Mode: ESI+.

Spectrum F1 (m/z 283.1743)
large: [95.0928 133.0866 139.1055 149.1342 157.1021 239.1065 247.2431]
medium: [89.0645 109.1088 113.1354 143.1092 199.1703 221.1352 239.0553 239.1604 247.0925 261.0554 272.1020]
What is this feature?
Ion formula C12H27O7+; adduct and structure open. A better scan would help confirm this. Some main peaks are unassigned, so the spectrum may be mixed. RT 2.1 min.

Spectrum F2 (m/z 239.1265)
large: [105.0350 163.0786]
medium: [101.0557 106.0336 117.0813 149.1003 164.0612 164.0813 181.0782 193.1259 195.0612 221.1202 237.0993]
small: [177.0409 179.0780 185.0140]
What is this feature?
Ion formula C13H19O4+; adduct and structure open. A better scan would help confirm this. Some main peaks are unassigned, so the spectrum may be mixed. RT 2.1 min.

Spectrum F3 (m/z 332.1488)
large: [149.0600 [C9H9O2+ loss of C9H13NO3]]
medium: [150.0574 156.8639 157.0679 167.0683 194.0811 [C10H12NO3+ loss of C8H10O2] 203.0336 [C11H7O4+ loss of C7H15NO] 213.0919 [C14H13O2+ loss of C4H9NO3] 231.0993 [C14H15O3+ loss of C4H7NO2] 241.0309 251.0733 283.0857 308.0283 315.1207 [C18H19O5+ loss of NH3] 315.1790]
small: [105.0396 201.1099 215.0221]
What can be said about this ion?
Tentative composition C18H22NO5+. Estimated probability 0.54. RT 2.1 min.

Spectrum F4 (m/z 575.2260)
large: [337.1011 [C18H18NaO5+] 365.1361]
medium: [233.0813 [C13H13O4+] 261.1084 [C13H18NaO4+] 338.1073 366.1426]
small: [262.1180 339.0986 [C21H16NaO3+] 365.0756]
Annotation?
Ion C31H36NaO9+, likely [M+Na]+ of C31H36O9; structure open. Estimated probability 0.77. RT 2.1 min.

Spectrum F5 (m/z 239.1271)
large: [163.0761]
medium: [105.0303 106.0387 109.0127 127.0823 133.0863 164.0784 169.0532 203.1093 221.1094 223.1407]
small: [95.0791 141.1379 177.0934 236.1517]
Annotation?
Ion formula C13H19O4+; adduct and structure open. A better scan would help confirm this. RT 2.1 min.

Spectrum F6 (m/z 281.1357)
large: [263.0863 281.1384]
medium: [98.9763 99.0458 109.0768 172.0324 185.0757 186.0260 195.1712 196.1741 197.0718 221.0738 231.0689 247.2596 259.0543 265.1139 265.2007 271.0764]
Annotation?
Fragments with one fitting formula: 109.0768 C6H9N2+, 99.0458 C5H7O2+. No formula scored well. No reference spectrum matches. RT 2.2 min.

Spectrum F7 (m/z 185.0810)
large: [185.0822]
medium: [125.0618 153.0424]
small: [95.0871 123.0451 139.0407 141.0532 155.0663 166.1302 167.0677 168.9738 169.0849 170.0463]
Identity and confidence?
Ion formula C9H13O4+; adduct and structure open. A better scan would help confirm this. RT 2.2 min.

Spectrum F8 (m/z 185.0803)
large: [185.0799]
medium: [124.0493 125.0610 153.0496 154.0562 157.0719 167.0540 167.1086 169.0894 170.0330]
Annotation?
Ion formula C9H13O4+; adduct and structure open. A better scan would help confirm this. RT 2.3 min.

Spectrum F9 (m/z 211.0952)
large: [105.0353 [C7H5O+ benzoyl] 149.0592 [C9H9O2+ loss of C2H6O2] 211.0963 [C11H15O4+ (precursor)]]
medium: [98.9535 123.0479 149.0059 150.0612 155.0028 167.1101 169.1244 193.1093]
small: [89.0615 [C4H9O2+ loss of C7H6O2] 105.0127 106.0337 164.0397 195.0721]
Annotation?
Likely 2-(2-Hydroxyethoxy)ethyl benzoate, O=C(OCCOCCO)c1ccccc1 (C11H14O4, [M+H]+). Class: Benzene and substituted derivatives. A better scan would help confirm this. Estimated probability 0.76. RT 2.3 min.
Ranked candidates for C11H14O4 [M+H]+: 2-(2-Hydroxyethoxy)ethyl benzoate, O=C(OCCOCCO)c1ccccc1 (76%); none of these (24%)

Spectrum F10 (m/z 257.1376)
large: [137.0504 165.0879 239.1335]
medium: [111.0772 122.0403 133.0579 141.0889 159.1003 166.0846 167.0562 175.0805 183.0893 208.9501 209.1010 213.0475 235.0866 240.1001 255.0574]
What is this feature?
Tentative composition C13H21O5+. A better scan would help confirm this. Some main peaks are unassigned, so the spectrum may be mixed. RT 2.3 min.

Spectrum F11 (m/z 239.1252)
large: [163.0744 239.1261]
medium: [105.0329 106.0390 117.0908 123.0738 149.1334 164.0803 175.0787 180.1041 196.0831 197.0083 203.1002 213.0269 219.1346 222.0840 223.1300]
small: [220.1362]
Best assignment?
Ion formula C13H19O4+; adduct and structure open. A better scan would help confirm this. RT 2.3 min.

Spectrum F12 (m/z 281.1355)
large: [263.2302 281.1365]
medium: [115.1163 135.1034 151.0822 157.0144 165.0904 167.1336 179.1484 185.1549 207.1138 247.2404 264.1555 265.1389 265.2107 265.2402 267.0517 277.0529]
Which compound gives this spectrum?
Tentative composition C13H22NaO5+. Another ion of the same compound would help confirm this. RT 2.4 min.

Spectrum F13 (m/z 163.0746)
large: [105.0331 [C7H5O+ loss of C3H6O] 163.0745 [C10H11O2+ (precursor)]]
small: [106.0342 133.0858]
Which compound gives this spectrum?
Ion C10H11O2+, likely [M+H]+ of C10H10O2; structure open. Estimated probability 0.78. RT 2.4 min.
Ranked candidates for C10H10O2 [M+H]+: Allyl benzoate, C=CCOC(=O)c1ccccc1 (25%); Benzoylacetone, CC(=O)CC(=O)c1ccccc1 (9%); 1-(7-methoxycyclohepta-1,3,4,6-tetraen-1-yl)ethanone, COC1=CC=C=CC=C1C(C)=O (4%); none of these (62%)

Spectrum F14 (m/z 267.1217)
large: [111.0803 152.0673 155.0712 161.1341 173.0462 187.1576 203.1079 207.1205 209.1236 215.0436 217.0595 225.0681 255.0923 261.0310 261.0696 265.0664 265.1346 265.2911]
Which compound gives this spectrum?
Losses from the precursor: CH2O2 + H2O to 203.1079, HPO3 to 187.1576. No formula scored well. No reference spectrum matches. RT 2.4 min.

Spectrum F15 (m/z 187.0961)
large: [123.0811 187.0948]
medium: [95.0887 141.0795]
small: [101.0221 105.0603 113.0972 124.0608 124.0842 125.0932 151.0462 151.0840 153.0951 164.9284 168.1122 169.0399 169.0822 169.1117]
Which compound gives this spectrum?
Ion formula C9H15O4+; adduct and structure open. A better scan would help confirm this. RT 2.4 min.

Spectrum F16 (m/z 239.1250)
large: [163.0756 [C10H11O2+ loss of C3H8O2]]
medium: [85.0811 105.0366 147.1064 151.0328 163.0418 164.0766]
small: [106.0320 133.0717 147.0183 151.0000 163.1035 179.1051 [C11H15O2+ loss of C2H4O2] 181.0971 192.1407 205.0589 223.1302 237.2258]
What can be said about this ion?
Ion C13H19O4+, likely [M+H]+ of C13H18O4; structure open. Class: Benzene and substituted derivatives. A better scan would help confirm this. Estimated probability 0.92. RT 2.4 min.
Ranked candidates for C13H18O4 [M+H]+: 1-(2-hydroxypropoxy)propan-2-yl benzoate, CC(O)COCC(C)OC(=O)c1ccccc1 (30%); 3-(3-hydroxypropoxy)propyl benzoate, O=C(OCCCOCCCO)c1ccccc1 (11%); 2-(2-hydroxypropoxy)propyl benzoate, CC(O)COC(C)COC(=O)c1ccccc1 (5%); 1-(1-hydroxypropan-2-yloxy)propan-2-yl benzoate, CC(CO)OCC(C)OC(=O)c1ccccc1 (5%); 2-(1-hydroxypropan-2-yloxy)propyl benzoate, CC(CO)OC(C)COC(=O)c1ccccc1 (3%); none of these (46%)

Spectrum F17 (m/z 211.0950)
large: [105.0323 [C7H5O+ benzoyl] 149.0589 [C9H9O2+ loss of C2H6O2]]
medium: [124.0762 150.0619 167.0560 193.0860 [C11H13O3+ loss of H2O]]
small: [99.0463 175.1536]
Annotation?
Likely 2-(2-Hydroxyethoxy)ethyl benzoate, O=C(OCCOCCO)c1ccccc1 (C11H14O4, [M+H]+). Class: Benzene and substituted derivatives. A better scan would help confirm this. Estimated probability 0.77. RT 2.4 min.
Ranked candidates for C11H14O4 [M+H]+: 2-(2-Hydroxyethoxy)ethyl benzoate, O=C(OCCOCCO)c1ccccc1 (77%); none of these (23%)

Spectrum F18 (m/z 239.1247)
large: [163.0743 [C10H11O2+ loss of C3H8O2]]
medium: [95.0850 [C7H11+ loss of C6H8O4] 105.0353 [C7H5O+ loss of C6H14O3] 109.0353 117.0911 [C6H13O2+ loss of C7H6O2] 125.0978 [C8H13O+ loss of C5H6O3] 161.0566 163.0428 164.0813 165.0806 195.0907 197.1091 203.1080 [C13H15O2+ loss of 2 H2O] 221.0881 221.1152 [C13H17O3+ loss of H2O] 239.1223]
small: [181.0866 [C10H13O3+ loss of C3H6O] 233.0689]
What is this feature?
Ion C13H19O4+, likely [M+H]+ of C13H18O4; structure open. Class: Benzene and substituted derivatives. A better scan would help confirm this. Estimated probability 0.92. RT 2.5 min.
Ranked candidates for C13H18O4 [M+H]+: 1-(2-hydroxypropoxy)propan-2-yl benzoate, CC(O)COCC(C)OC(=O)c1ccccc1 (30%); 3-(3-hydroxypropoxy)propyl benzoate, O=C(OCCCOCCCO)c1ccccc1 (11%); 2-(2-hydroxypropoxy)propyl benzoate, CC(O)COC(C)COC(=O)c1ccccc1 (5%); 1-(1-hydroxypropan-2-yloxy)propan-2-yl benzoate, CC(CO)OCC(C)OC(=O)c1ccccc1 (5%); 2-(1-hydroxypropan-2-yloxy)propyl benzoate, CC(CO)OC(C)COC(=O)c1ccccc1 (3%); none of these (46%)

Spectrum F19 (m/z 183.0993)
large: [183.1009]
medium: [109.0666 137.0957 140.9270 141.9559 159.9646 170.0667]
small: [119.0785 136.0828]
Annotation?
Tentative composition C10H15O3+. A better scan would help confirm this. RT 2.5 min.

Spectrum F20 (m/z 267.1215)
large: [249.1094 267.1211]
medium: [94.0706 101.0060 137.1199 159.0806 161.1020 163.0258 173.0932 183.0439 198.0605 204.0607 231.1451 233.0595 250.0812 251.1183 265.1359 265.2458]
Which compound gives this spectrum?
Tentative composition C14H19O5+. A better scan would help confirm this. RT 2.5 min.

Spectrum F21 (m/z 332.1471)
large: [149.0593 [C9H9O2+ loss of C9H13NO3]]
medium: [105.0376 150.0495]
small: [97.9704 149.0956 [C10H13O+ loss of C8H9NO4] 151.0798 189.0956 200.0908 [C9H14NO4+ loss of C9H8O] 201.1190 205.0325 227.1039 240.1401 [C16H18NO+ loss of C2H4O4] 260.1312 [C15H18NO3+ loss of C3H4O2] 280.0067 292.1025 312.2391 315.1273 321.1412]
Which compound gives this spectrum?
Ion formula C18H22NO5+; adduct and structure open. A better scan would help confirm this. Estimated probability 0.96. RT 2.5 min.
Ranked candidates for C18H18O5 [M+NH4]+: Diethylene glycol dibenzoate, O=C(OCCOCCOC(=O)c1ccccc1)c1ccccc1 (30%); none of these (70%)

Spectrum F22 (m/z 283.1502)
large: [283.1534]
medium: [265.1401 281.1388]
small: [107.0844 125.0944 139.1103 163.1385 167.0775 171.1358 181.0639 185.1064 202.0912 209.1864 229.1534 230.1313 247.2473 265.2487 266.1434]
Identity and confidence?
Tentative composition C15H23O5+. A better scan would help confirm this. RT 2.5 min.

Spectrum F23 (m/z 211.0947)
large: [105.0327 [C7H5O+ benzoyl] 149.0601 [C9H9O2+ loss of C2H6O2]]
medium: [106.0246 150.0646 153.0713 153.0908 [C9H13O2+ loss of C2H2O2] 155.0752 164.1139 169.1244 185.1210 193.1259]
small: [113.0585 [C6H9O2+ loss of C5H6O2] 150.0327 154.0838 192.1528 193.0835 194.0482 209.1454]
What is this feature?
Likely 2-(2-Hydroxyethoxy)ethyl benzoate, O=C(OCCOCCO)c1ccccc1 (C11H14O4, [M+H]+). Class: Benzene and substituted derivatives. A better scan would help confirm this. Estimated probability 0.76. RT 2.5 min.
Ranked candidates for C11H14O4 [M+H]+: 2-(2-Hydroxyethoxy)ethyl benzoate, O=C(OCCOCCO)c1ccccc1 (76%); none of these (24%)

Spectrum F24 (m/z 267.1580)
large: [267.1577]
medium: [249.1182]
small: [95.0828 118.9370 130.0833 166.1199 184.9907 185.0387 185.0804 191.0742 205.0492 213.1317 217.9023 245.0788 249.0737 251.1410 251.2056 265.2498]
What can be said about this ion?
Ion formula C15H23O4+; adduct and structure open. A better scan would help confirm this. RT 2.5 min.

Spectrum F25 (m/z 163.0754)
large: [163.0746 [C10H11O2+ (precursor)]]
medium: [105.0044 105.0325 [C7H5O+ loss of C3H6O] 158.1264]
small: [151.0498]
Best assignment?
Ion C10H11O2+, likely [M+H]+ of C10H10O2; structure open. Estimated probability 0.82. RT 2.6 min.
Ranked candidates for C10H10O2 [M+H]+: Benzoylacetone, CC(=O)CC(=O)c1ccccc1 (25%); Allyl benzoate, C=CCOC(=O)c1ccccc1 (13%); [6-(2-methoxyethenyl)cyclohexa-2,4-dien-1-ylidene]methanone, COC=CC1C=CC=CC1=C=O (8%); none of these (54%)

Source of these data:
Species: Homo sapiens
Instrument: maXis
Sample: treatment: decomposition of donor body outdoors; clinical group: deceased; method: reverse phase C18, positive ESI, maXis II; material: skin swab; extract: 80% methanol
Dataset: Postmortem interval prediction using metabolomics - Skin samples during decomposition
